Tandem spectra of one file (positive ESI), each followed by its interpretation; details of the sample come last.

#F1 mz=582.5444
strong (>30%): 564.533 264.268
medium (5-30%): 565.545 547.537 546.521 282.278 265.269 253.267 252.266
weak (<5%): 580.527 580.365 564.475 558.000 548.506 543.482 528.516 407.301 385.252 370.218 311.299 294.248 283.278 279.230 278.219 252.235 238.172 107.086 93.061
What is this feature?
Tentatively the lipid Cer 36:1;O3 (C36H71NO4, [M+H]+). This scan alone may not settle the call. Retention time: 8.8 min.

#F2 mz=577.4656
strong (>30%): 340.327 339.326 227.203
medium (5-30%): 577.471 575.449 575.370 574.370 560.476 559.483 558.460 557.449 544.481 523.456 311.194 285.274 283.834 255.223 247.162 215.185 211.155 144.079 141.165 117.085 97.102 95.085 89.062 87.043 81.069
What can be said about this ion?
Ion formula probably C32H65O8+. This scan alone may not settle the call. Some main peaks are unassigned, so the spectrum may be mixed. Retention time: 8.7 min.

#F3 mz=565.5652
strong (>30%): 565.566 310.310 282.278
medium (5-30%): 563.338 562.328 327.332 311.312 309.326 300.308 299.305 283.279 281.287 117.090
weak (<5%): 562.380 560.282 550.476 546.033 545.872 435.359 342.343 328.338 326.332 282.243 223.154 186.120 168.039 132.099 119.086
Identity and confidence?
[M+H]+ of C36H72N2O2; probably N-[2-(hexadecanoylamino)ethyl]octadecanamide, CCCCCCCCCCCCCCCCCC(=O)NCCNC(=O)CCCCCCCCCCCCCCC or a near isomer. Likely class: Fatty Acyls. This scan alone may not settle the call. Retention time: 8.9 min.
Ranked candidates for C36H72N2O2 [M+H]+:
  N-[2-(hexadecanoylamino)ethyl]octadecanamide, CCCCCCCCCCCCCCCCCC(=O)NCCNC(=O)CCCCCCCCCCCCCCC: 0.74
  none of these: 0.26

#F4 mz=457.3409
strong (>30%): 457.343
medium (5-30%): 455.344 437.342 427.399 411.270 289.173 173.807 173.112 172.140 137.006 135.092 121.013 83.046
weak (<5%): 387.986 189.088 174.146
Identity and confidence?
Ion formula probably C28H45N2O3+. This scan alone may not settle the call. Retention time: 9.0 min.

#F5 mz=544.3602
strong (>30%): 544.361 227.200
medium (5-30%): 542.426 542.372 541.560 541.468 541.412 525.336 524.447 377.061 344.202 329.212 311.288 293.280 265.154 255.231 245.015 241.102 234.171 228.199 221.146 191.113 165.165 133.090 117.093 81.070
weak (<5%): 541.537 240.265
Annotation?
Low-mass fragments fit 81.070 C6H9+. Retention time: 8.7 min.

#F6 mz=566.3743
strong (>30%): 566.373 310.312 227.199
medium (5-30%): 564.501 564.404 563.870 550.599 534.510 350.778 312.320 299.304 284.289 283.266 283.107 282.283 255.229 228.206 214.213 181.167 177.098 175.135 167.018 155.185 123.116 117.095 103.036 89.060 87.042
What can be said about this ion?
Low-mass fragments fit 123.116 C9H15+, 89.060 C4H9O2+. Retention time: 8.7 min.

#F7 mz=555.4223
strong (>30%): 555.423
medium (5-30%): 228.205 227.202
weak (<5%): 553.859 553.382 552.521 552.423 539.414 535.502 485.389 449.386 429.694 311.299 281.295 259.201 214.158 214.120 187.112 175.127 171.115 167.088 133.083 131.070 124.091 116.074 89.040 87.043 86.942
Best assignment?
Composition C30H60NaO7+; not identified further. This scan alone may not settle the call. Retention time: 8.7 min.

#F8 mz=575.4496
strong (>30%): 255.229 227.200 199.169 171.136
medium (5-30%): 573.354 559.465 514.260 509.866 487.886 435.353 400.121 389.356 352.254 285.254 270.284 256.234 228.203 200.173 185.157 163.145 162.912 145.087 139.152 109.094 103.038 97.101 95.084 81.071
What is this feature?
Composition C32H63O8+; not identified further. This scan alone may not settle the call. Some main peaks are unassigned, so the spectrum may be mixed. Retention time: 8.8 min.

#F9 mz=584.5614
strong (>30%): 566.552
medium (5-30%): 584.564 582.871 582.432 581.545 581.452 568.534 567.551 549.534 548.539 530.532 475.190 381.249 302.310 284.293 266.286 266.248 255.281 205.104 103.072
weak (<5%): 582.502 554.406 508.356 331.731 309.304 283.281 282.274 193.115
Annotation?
Tentatively the lipid Cer 36:0;O3 (C36H73NO4, [M+H]+). This scan alone may not settle the call. Retention time: 9.0 min.

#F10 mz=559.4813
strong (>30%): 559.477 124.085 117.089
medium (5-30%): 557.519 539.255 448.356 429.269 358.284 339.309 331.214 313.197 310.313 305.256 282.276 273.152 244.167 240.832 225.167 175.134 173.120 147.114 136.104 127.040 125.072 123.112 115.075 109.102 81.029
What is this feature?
Low-mass fragments fit 109.102 C8H13+. Retention time: 8.9 min.

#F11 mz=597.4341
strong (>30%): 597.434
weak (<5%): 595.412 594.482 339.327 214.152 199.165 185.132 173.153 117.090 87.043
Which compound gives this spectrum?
Ion formula probably C32H62NaO8+. This ion alone may not settle the call. Retention time: 8.7 min.

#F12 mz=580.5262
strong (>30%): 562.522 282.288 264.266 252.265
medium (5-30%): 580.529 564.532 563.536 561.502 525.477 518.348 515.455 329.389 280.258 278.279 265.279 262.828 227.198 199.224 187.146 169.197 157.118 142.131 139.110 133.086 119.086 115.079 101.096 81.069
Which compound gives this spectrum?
Composition C36H70NO4+; not identified further. This scan alone may not settle the call. Some main peaks are unassigned, so the spectrum may be mixed. Retention time: 8.9 min.

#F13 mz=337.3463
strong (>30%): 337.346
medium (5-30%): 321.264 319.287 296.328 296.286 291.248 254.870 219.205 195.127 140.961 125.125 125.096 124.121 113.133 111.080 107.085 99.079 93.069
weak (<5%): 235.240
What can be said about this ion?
Ion formula probably C23H45O+. This scan alone may not settle the call. Retention time: 8.7 min.

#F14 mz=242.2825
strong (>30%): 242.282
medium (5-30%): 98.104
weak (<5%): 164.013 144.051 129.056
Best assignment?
Ion formula probably C16H36N+. This scan alone may not settle the call. Retention time: 8.8 min.

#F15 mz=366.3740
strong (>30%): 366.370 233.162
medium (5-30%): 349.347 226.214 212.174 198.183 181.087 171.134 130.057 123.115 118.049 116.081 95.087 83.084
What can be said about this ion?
Composition C24H48NO+; not identified further. This scan alone may not settle the call. Retention time: 8.9 min.

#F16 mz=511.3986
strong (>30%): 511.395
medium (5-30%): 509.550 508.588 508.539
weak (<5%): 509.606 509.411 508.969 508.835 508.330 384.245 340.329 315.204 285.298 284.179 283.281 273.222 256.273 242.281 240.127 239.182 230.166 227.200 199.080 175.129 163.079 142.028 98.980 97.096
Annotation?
Ion formula probably C28H56NaO6+. This scan alone may not settle the call. Retention time: 8.7 min.

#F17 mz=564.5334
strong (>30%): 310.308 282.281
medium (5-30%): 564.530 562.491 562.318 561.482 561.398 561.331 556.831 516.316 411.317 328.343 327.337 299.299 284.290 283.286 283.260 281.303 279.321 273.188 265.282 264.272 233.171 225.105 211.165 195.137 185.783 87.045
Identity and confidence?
Main product ions: 310.308 C20H40NO+, 195.137 C12H19O2+. Ion formula probably C36H70NO3+. Retention time: 8.8 min.

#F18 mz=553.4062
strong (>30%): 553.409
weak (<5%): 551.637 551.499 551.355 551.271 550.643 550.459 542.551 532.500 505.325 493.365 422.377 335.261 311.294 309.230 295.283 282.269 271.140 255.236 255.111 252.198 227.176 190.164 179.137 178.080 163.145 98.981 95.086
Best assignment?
Ion formula probably C30H58NaO7+. This ion alone may not settle the call. Retention time: 8.8 min.

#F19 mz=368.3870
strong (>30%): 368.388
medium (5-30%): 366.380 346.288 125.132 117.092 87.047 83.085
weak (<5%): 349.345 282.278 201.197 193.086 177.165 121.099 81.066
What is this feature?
Ion formula probably C24H50NO+. This scan alone may not settle the call. Retention time: 8.9 min.

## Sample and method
Species: Homo sapiens
Instrument: maXis
Study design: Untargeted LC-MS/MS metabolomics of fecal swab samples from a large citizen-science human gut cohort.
Sample: extract: 90% ethanol, resuspended in 50% methanol; material: feces; clinical group: healthy
Data set: AmericanGut3K dataset
Repository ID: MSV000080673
